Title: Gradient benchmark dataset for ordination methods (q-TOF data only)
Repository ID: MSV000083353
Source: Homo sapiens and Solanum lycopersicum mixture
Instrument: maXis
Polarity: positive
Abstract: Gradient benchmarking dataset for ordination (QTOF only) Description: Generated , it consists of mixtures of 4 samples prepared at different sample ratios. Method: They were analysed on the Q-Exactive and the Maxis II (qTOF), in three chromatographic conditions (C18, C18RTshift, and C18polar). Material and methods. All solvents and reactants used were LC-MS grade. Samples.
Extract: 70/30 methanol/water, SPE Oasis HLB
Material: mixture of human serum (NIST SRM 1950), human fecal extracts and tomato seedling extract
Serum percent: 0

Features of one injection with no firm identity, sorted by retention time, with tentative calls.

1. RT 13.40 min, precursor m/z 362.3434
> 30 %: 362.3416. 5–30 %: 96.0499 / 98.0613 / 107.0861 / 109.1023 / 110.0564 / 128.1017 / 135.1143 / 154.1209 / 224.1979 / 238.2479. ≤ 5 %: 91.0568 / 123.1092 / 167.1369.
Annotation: Best ion formula, uncertain: C24H44NO+.

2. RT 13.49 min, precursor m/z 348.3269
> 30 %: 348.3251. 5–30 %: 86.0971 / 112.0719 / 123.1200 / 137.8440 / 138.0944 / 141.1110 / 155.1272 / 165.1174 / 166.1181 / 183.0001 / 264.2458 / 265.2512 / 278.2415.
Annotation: Best ion formula, uncertain: C23H42NO+.

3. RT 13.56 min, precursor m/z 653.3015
> 30 %: 579.2568 / 580.2607. 5–30 %: 184.0750 [C12H10NO+] / 465.2223 [C35H29O+ loss of C2H12N4O6] / 480.2491 [C27H34N3O5+ loss of C10H7NO2] / 480.4803 / 503.2566 / 504.2449 [C36H30N3+ loss of CH11NO7] / 535.2663 [C30H37N3O6+•] / 552.2637 [C34H36N2O5+•] / 561.2502 [C34H33N4O4+ loss of C3H8O3] / 581.2673 [C35H37N2O6+ loss of C2H4N2O] / 594.2745 [C36H38N2O6+•] / 621.2671.
Annotation: Likely formula C37H40N4O7 ([M+H]+, ion C37H41N4O7+).

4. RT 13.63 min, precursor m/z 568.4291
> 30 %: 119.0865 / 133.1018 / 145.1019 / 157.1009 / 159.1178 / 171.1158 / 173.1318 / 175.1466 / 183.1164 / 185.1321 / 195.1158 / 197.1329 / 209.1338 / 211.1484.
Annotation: Low-mass fragments fit 173.1318 C13H17+, 159.1178 C12H15+, 157.1009 C12H13+, 145.1019 C11H13+, 133.1018 C10H13+, 119.0865 C9H11+. No formula scored well. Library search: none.

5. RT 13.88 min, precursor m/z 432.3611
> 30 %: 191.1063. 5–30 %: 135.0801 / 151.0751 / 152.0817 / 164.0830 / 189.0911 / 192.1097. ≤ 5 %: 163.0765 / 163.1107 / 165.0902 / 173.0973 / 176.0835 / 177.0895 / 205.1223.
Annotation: Low-mass fragments fit 152.0817 C7H10N3O+. Ranked ion formulas (unconfirmed): C26H46N3O2+, score 0.27. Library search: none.

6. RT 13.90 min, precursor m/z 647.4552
> 30 %: 335.1854 [C19H27O5+] / 391.2114 [C20H32NaO6+] / 647.4518 [C36H64NaO8+ (precursor)]. 5–30 %: 137.0611 / 171.1152 / 189.1144 / 239.1727 / 267.1201 [C12H20NaO5+] / 285.1824 [C17H26NaO2+] / 336.1882 / 392.2118 / 645.4877. ≤ 5 %: 197.1067 / 367.2371.
Annotation: Best ion formula, uncertain: C36H64NaO8+.

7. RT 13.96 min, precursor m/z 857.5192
> 30 %: 283.0193 [C6H13NaO9P+]. 5–30 %: 205.0818 / 284.0248 / 575.5020 / 597.4868. ≤ 5 %: 91.0456 / 165.0885 [C8H14NaO2+] / 246.1390 / 313.0802 [C12H19NaO6P+] / 354.7778 / 435.2714 [C23H40NaO6+] / 492.1935 / 598.4902 / 855.6705.
Annotation: Likely formula C43H79O13P ([M+Na]+, ion C43H79NaO13P+). Likely class: Glycerophospholipids.

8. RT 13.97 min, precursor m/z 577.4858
> 30 %: 121.1005 [C9H13+] / 135.1190 / 147.1196 / 165.1289 / 265.2528 [C18H33O+] / 277.2166 [C18H29O2+] / 295.2258 [C18H31O3+]. 5–30 %: 95.0868 / 109.1026 / 125.0975 / 149.1331 [C11H17+] / 163.1137 / 177.1295 / 195.1389 [C12H19O2+].
Annotation: Best ion formula, uncertain: C36H65O5+.

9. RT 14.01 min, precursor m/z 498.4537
> 30 %: 196.2058 [C13H26N+] / 208.2059 [C14H26N+]. 5–30 %: 197.2072 / 209.2092 / 226.2177 [C14H28NO+]. ≤ 5 %: 121.1016 / 190.1122 / 208.1622 / 210.2173 / 227.2230 / 255.2549 / 267.0550 / 272.2636 / 480.4319.
Annotation: Best ion formula, uncertain: C30H60NO4+. This ion alone may not settle the call.

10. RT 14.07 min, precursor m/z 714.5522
> 30 %: 262.2530 [C18H32N+]. 5–30 %: 250.2533 [C17H32N+] / 263.2558 / 280.2635 [C18H34NO+] / 516.4761 [C34H62NO2+ loss of C6H14O7] / 534.4862 [C34H64NO3+ loss of C6H12O6]. ≤ 5 %: 233.2249 / 245.2278 / 264.2623 / 272.2587 [C16H34NO2+] / 281.2663 / 504.4720 / 517.4760 [C38H61+ loss of C2H15NO9] / 518.4891.
Annotation: Likely formula C40H75NO9 ([M+H]+, ion C40H76NO9+). Likely class: Sphingolipids.

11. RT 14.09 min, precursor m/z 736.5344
> 30 %: 736.5320 [C40H75NNaO9+ (precursor)]. ≤ 5 %: 282.2809 [C18H36NO+] / 300.2851 / 482.3133 [C26H44NO7+] / 554.5101 / 555.5217 / 572.5289 / 599.5034 / 627.4580.
Annotation: A weak lead: HexCer 34:2;O3, C40H75NO9, [M+Na]+.

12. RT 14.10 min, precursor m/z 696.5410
> 30 %: 262.2524 [C18H32N+]. 5–30 %: 250.2519 [C17H32N+] / 263.2582 / 280.2660 / 516.4788 [C34H62NO2+ loss of C6H12O6] / 517.4795 [C38H61+ loss of C2H13NO8] / 518.4978. ≤ 5 %: 233.2238 / 245.2288 / 254.2456 / 264.2676 / 272.2628 / 504.4750 / 622.0237.
Annotation: Likely formula C40H73NO8 ([M+H]+, ion C40H74NO8+). Likely class: Sphingolipids. This scan alone may not settle the call.

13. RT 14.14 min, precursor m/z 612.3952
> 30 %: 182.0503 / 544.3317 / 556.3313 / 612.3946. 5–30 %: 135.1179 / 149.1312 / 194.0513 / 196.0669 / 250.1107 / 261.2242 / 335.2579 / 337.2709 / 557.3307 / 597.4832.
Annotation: Neutral losses: C4H8 to 556.3313, C5H8 to 544.3317. No formula scored well. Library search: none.

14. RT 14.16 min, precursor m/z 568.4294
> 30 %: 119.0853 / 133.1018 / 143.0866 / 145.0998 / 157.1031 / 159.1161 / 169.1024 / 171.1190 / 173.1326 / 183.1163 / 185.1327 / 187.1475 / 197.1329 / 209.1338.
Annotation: Best ion formula, uncertain: C40H55O2+. The selected precursor is its M+1 isotope peak.

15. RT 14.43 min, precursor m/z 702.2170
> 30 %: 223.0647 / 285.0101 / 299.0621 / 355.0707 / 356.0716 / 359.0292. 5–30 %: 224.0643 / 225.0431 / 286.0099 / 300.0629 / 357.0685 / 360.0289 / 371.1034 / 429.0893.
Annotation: Reads as siloxane background ion.
